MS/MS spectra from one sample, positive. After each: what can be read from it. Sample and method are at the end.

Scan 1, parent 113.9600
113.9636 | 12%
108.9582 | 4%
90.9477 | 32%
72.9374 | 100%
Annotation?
Reads as inorganic or metal-containing ion. Confidence 0.80. RT = 714 s

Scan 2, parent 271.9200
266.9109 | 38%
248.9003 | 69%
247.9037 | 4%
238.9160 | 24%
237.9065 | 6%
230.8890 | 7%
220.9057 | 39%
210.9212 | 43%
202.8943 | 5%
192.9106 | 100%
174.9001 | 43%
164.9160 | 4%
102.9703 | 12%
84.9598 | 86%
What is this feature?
Reads as inorganic or metal-containing ion. Confidence 0.80. RT = 719 s

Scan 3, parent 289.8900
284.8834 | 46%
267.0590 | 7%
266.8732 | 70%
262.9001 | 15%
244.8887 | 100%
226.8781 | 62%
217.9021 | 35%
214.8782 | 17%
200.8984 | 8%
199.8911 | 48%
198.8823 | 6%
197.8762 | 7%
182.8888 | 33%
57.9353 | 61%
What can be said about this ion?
Reads as inorganic or metal-containing ion. Confidence 0.80. RT = 716 s

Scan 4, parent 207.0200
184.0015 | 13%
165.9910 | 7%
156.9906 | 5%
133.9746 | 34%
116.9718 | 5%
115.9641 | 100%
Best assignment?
Reads as inorganic or metal-containing ion. A better scan would help confirm this. Confidence 0.78. RT = 715 s

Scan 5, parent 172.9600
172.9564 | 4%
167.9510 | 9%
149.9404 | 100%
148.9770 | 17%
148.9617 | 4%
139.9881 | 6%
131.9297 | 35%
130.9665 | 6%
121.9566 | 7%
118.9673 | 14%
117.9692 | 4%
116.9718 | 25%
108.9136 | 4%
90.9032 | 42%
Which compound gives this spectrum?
Reads as inorganic or metal-containing ion. Confidence 0.80. RT = 714 s

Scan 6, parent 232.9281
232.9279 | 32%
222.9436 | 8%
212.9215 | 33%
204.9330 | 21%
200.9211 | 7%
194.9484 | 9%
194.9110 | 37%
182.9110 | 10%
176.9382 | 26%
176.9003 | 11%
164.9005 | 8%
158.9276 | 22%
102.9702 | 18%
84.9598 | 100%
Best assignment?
Reads as inorganic or metal-containing ion. Confidence 0.80. RT = 719 s

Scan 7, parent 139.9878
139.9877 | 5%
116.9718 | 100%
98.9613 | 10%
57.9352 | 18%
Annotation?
Reads as inorganic or metal-containing ion. Confidence 0.80. RT = 714 s

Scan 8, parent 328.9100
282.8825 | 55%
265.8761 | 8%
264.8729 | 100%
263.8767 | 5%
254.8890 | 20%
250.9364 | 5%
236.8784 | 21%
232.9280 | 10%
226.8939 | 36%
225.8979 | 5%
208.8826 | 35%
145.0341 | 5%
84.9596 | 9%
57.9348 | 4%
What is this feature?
Reads as inorganic or metal-containing ion. Confidence 0.80. RT = 718 s

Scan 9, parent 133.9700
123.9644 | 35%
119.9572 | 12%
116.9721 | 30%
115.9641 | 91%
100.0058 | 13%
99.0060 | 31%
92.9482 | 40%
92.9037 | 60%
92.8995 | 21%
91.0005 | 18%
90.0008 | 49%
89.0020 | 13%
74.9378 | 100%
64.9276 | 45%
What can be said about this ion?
Reads as inorganic or metal-containing ion. A better scan would help confirm this. Confidence 0.78. RT = 716 s

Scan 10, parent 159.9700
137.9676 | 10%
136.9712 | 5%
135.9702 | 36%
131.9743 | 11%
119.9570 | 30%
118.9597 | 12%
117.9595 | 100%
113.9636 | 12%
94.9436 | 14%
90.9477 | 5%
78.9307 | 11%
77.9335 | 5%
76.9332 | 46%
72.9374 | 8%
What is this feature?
Reads as inorganic or metal-containing ion. Confidence 0.80. RT = 717 s

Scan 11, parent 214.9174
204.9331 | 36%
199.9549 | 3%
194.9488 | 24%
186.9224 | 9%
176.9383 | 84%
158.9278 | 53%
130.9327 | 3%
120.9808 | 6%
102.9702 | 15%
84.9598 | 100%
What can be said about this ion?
Reads as inorganic or metal-containing ion. Confidence 0.80. RT = 719 s

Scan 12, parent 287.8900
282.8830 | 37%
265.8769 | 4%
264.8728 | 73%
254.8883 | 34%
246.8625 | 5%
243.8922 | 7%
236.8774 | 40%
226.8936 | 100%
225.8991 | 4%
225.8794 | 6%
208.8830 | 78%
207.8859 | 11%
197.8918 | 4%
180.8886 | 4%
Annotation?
Reads as inorganic or metal-containing ion. Confidence 0.80. RT = 717 s

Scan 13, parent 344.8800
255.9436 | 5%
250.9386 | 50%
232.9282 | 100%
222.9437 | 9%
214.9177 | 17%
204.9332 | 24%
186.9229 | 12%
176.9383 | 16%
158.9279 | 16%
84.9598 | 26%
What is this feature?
Reads as inorganic or metal-containing ion. Confidence 0.80. RT = 720 s

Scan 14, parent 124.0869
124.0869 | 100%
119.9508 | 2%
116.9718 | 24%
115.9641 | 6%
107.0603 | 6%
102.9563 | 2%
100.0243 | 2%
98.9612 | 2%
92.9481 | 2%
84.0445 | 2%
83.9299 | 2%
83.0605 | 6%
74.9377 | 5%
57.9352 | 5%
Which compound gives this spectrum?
Losses from the precursor: NH3 to 107.0603. Ion formula C6H10N3+; adduct and structure open. RT = 716 s

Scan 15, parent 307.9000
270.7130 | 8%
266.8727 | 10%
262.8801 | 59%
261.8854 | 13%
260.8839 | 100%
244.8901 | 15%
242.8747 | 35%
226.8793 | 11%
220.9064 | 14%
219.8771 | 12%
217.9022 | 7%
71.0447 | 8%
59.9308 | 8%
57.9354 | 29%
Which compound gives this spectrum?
Reads as inorganic or metal-containing ion. Confidence 0.80. RT = 715 s

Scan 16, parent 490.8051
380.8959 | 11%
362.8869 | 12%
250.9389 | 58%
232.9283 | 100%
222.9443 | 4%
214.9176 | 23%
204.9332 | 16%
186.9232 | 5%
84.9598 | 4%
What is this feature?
Reads as inorganic or metal-containing ion. Confidence 0.80. RT = 720 s

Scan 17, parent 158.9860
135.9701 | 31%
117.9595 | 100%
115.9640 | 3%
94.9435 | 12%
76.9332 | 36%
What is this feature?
Reads as inorganic or metal-containing ion. Confidence 0.80. RT = 714 s

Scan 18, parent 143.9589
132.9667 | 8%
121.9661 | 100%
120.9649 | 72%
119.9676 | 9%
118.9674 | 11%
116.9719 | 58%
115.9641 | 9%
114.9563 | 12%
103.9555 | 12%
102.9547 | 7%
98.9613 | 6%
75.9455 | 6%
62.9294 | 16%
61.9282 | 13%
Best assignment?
Reads as inorganic or metal-containing ion. Confidence 0.80. RT = 715 s

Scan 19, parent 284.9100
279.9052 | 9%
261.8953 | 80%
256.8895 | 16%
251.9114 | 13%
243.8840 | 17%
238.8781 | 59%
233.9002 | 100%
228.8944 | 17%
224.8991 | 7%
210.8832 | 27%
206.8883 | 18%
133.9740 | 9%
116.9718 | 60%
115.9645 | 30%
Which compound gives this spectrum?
Reads as inorganic or metal-containing ion. Confidence 0.80. RT = 715 s

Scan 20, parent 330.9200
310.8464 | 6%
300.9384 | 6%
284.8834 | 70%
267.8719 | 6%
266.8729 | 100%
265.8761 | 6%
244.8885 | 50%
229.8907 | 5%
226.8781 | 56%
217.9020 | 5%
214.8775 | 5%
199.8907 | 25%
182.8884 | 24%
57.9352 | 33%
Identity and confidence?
Reads as inorganic or metal-containing ion. Confidence 0.80. RT = 717 s

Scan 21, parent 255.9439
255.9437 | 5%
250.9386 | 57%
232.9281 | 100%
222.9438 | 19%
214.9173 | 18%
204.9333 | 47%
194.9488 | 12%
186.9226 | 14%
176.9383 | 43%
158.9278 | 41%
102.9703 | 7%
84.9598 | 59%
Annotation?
Reads as inorganic or metal-containing ion. Confidence 0.80. RT = 719 s

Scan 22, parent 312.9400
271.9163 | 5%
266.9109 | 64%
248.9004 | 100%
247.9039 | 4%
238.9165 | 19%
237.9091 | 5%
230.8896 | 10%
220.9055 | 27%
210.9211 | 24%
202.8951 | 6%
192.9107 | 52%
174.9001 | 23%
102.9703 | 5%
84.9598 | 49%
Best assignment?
Reads as inorganic or metal-containing ion. Confidence 0.80. RT = 720 s

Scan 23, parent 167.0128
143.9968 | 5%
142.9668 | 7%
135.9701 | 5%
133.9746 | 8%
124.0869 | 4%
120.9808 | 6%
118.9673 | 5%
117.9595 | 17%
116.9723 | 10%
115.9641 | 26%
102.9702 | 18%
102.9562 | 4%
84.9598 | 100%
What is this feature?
Reads as inorganic or metal-containing ion. Confidence 0.80. RT = 717 s

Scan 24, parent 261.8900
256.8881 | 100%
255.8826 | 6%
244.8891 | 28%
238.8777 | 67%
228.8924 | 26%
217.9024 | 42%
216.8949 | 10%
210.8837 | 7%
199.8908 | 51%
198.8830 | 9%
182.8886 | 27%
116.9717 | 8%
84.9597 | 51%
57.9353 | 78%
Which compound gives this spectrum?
Reads as inorganic or metal-containing ion. Confidence 0.80. RT = 716 s

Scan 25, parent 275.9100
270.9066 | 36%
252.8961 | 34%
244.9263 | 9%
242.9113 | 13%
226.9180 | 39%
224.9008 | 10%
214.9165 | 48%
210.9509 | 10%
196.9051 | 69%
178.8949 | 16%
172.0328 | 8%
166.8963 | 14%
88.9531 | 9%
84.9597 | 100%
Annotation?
Reads as inorganic or metal-containing ion. Confidence 0.80. RT = 719 s

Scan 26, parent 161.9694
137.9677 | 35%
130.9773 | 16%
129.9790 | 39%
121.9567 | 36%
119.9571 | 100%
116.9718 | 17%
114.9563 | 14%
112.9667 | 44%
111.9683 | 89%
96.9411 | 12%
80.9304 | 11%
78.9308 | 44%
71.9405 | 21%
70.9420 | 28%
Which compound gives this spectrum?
Reads as inorganic or metal-containing ion. Confidence 0.80. RT = 715 s

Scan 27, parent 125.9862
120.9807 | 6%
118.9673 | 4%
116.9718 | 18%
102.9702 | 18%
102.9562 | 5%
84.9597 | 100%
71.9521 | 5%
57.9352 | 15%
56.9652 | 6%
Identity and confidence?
Reads as inorganic or metal-containing ion. Confidence 0.80. RT = 717 s

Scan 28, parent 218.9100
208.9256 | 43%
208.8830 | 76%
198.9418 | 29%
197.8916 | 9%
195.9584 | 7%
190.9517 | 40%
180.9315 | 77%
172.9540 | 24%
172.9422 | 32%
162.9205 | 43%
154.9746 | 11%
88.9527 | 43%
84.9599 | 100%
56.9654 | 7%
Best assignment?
Reads as inorganic or metal-containing ion. Confidence 0.80. RT = 721 s

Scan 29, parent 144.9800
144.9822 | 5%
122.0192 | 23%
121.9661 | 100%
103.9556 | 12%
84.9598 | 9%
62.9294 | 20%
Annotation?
Reads as inorganic or metal-containing ion. Confidence 0.80. RT = 721 s

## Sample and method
Instrument: Q Exactive
Run type: blank
Title: SEED - Saliva Dataset
